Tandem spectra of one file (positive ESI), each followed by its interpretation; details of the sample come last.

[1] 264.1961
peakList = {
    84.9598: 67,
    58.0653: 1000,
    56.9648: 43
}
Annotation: Ion C16H26NO2+, likely [M+H]+ of C16H25NO2; structure open. A better scan would help confirm this. Collision energy 50.
Annotated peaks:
- 58.0653 C3H8N+
Chance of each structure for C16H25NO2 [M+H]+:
- Tramadol, COc1cccc(C2(O)CCCCC2CN(C)C)c1 (0.39)
- Desvenlafaxine, CN(C)CC(c1ccc(O)cc1)C1(O)CCCCC1 (0.10)
- CC1CCCC(CN(C)C)C1(O)c1cccc(O)c1 (0.04)
- CC1CCC(CN(C)C)C(O)(c2cccc(O)c2)C1 (0.03)
- not listed (0.44)

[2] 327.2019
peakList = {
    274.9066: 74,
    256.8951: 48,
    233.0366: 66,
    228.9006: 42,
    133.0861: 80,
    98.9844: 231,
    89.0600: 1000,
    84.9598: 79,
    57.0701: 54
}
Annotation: [M+H]+ of C14H30O8: heptaethylene glycol, OCCOCCOCCOCCOCCOCCOCCO. A better scan would help confirm this. Collision energy 40.
Annotated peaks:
- 133.0861 C6H13O3+ from *CCOCCOCCO
- 89.0600 C4H9O2+ from *CCOCCO
- 57.0701 C4H9+
Chance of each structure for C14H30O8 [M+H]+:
- heptaethylene glycol, OCCOCCOCCOCCOCCOCCOCCO (0.93)
- not listed (0.07)

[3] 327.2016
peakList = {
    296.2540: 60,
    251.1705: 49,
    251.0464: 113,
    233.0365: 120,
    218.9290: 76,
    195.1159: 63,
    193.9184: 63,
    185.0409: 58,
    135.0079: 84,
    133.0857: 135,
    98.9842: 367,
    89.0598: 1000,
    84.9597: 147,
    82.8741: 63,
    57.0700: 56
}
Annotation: [M+H]+ of C14H30O8: heptaethylene glycol, OCCOCCOCCOCCOCCOCCOCCO. A better scan would help confirm this. Collision energy 40.
Annotated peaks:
- 133.0857 C6H13O3+ from *CCOCCOCCO
- 89.0598 C4H9O2+ from *CCOCCO
- 57.0700 C4H9+
Chance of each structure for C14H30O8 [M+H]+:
- heptaethylene glycol, OCCOCCOCCOCCOCCOCCOCCO (0.93)
- not listed (0.07)

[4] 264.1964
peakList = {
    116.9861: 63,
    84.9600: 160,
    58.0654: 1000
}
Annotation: Ion C16H26NO2+, likely [M+H]+ of C16H25NO2; structure open. A better scan would help confirm this. Collision energy 40.
Annotated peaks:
- 58.0654 C3H8N+
Chance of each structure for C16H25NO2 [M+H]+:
- Tramadol, COc1cccc(C2(O)CCCCC2CN(C)C)c1 (0.39)
- Desvenlafaxine, CN(C)CC(c1ccc(O)cc1)C1(O)CCCCC1 (0.10)
- CC1CCCC(CN(C)C)C1(O)c1cccc(O)c1 (0.04)
- CC1CCC(CN(C)C)C(O)(c2cccc(O)c2)C1 (0.03)
- not listed (0.44)

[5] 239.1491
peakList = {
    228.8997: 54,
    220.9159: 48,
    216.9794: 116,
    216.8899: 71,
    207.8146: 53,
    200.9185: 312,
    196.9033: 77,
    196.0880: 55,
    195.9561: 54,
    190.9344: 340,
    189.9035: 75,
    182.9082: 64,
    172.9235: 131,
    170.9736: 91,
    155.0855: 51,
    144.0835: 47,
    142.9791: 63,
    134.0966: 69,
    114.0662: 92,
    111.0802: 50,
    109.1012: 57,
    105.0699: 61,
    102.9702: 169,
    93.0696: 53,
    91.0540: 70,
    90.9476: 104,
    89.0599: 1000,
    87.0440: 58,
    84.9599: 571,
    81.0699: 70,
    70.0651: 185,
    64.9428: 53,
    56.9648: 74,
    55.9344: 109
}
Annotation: Small ions: 134.0966 C9H12N+, 114.0662 C4H8N3O+, 89.0599 C4H9O2+, 70.0651 C4H8N+. Commonly read as 89.0599 (polyethylene glycol unit), 70.0651 (proline immonium), though other structures fit. Collision energy 40.

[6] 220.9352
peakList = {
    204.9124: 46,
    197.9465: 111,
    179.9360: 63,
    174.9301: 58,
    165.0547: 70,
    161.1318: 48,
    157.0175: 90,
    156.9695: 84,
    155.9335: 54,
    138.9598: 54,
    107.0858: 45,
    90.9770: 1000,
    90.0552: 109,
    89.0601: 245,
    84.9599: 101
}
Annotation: Reads as inorganic or metal-containing ion. Collision energy 25.

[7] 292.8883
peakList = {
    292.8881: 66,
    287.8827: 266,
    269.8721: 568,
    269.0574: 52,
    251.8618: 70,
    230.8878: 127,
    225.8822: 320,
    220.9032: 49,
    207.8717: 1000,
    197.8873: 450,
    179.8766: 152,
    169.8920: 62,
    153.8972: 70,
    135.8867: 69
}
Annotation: Reads as inorganic or metal-containing ion. Collision energy 25.

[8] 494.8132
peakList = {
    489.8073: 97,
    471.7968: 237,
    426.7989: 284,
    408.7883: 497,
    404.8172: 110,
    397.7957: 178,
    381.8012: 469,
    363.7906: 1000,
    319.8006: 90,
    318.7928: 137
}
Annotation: Reads as inorganic or metal-containing ion. Collision energy 25.

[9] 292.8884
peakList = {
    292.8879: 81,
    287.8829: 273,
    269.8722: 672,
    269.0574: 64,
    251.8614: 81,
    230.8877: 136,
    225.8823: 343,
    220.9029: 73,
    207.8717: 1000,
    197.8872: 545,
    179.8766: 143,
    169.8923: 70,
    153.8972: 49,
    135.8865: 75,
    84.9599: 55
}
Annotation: Reads as inorganic or metal-containing ion. Collision energy 25.

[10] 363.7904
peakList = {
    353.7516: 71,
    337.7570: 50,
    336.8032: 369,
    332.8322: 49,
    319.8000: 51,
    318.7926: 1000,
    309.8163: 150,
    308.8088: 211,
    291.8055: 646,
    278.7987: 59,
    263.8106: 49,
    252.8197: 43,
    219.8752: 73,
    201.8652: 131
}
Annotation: Reads as inorganic or metal-containing ion. Collision energy 25.

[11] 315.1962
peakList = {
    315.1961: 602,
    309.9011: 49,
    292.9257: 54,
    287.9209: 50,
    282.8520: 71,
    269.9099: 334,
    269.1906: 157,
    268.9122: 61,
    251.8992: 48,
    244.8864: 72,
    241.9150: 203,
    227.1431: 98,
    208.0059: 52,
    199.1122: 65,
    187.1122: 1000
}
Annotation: Tentatively CC(C)c1ccc2c(c1)C(=O)CC1C(C)(C(=O)O)CCCC21C or a related isomer (C20H26O3, [M+H]+). Likely class: Prenol lipids. Collision energy 25.
Annotated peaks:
- 315.1961 C20H27O3+ (precursor)
- 269.1906 C19H25O+
- 227.1431 C16H19O+
- 199.1122 C14H15O+
- 187.1122 C13H15O+
Chance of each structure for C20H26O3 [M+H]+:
- CC(C)c1ccc2c(c1)C(=O)CC1C(C)(C(=O)O)CCCC21C (0.27)
- C=CCOc1ccc2c(c1)C1(C)CCCC(C)(C(=O)O)C1CC2 (0.06)
- CC(C)c1ccc2c(c1)C(=O)CC1C(C)(OC=O)CCCC21C (0.04)
- CC(C)c1c(O)ccc2c1C=CC1C(C)(C(=O)O)CCCC21C (0.04)
- not listed (0.59)

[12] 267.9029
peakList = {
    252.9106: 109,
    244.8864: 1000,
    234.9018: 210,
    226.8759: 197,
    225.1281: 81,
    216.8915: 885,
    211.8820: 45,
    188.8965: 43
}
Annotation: Reads as inorganic or metal-containing ion. Collision energy 25.

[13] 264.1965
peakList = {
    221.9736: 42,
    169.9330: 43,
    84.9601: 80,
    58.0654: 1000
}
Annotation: Tentatively Tramadol, COc1cccc(C2(O)CCCCC2CN(C)C)c1 or a related isomer (C16H25NO2, [M+H]+). Collision energy 25.
Annotated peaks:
- 58.0654 C3H8N+
Chance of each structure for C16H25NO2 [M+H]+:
- Tramadol, COc1cccc(C2(O)CCCCC2CN(C)C)c1 (0.35)
- Desvenlafaxine, CN(C)CC(c1ccc(O)cc1)C1(O)CCCCC1 (0.10)
- CC1CCCC(CN(C)C)C1(O)c1cccc(O)c1 (0.07)
- 3-[2-[(dimethylamino)methyl]-1-methoxycyclohexyl]phenol, COC1(c2cccc(O)c2)CCCCC1CN(C)C (0.03)
- CC1CCC(CN(C)C)C(O)(c2cccc(O)c2)C1 (0.03)
- not listed (0.42)

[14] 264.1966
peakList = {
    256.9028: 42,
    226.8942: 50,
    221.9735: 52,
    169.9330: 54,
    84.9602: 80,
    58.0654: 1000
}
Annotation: Tentative composition C16H26NO2+. This spectrum alone may not be enough to confirm it. Collision energy 25.
Annotated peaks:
- 58.0654 C3H8N+
Chance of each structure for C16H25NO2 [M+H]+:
- Tramadol, COc1cccc(C2(O)CCCCC2CN(C)C)c1 (0.20)
- Desvenlafaxine, CN(C)CC(c1ccc(O)cc1)C1(O)CCCCC1 (0.05)
- not listed (0.75)

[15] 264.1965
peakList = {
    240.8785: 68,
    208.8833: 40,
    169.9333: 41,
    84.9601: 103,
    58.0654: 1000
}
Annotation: Small ions: 58.0654 C3H8N+. Formula candidates: C16H26NO2+ (25% of fragment height). Collision energy 25.

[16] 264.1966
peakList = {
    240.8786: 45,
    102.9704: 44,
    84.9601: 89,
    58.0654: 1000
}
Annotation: Small ions: 58.0654 C3H8N+. Formula candidates: C16H26NO2+ (27% of fragment height). Collision energy 25.

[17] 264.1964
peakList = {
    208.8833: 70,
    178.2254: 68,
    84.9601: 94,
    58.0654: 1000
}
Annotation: Tentative composition C16H26NO2+. This spectrum alone may not be enough to confirm it. Collision energy 25.
Annotated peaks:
- 58.0654 C3H8N+
Chance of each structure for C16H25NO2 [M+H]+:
- Tramadol, COc1cccc(C2(O)CCCCC2CN(C)C)c1 (0.32)
- Desvenlafaxine, CN(C)CC(c1ccc(O)cc1)C1(O)CCCCC1 (0.08)
- CC1CCCC(CN(C)C)C1(O)c1cccc(O)c1 (0.04)
- CC1CCC(CN(C)C)C(O)(c2cccc(O)c2)C1 (0.03)
- not listed (0.53)

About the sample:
Study organism: Homo sapiens
Title: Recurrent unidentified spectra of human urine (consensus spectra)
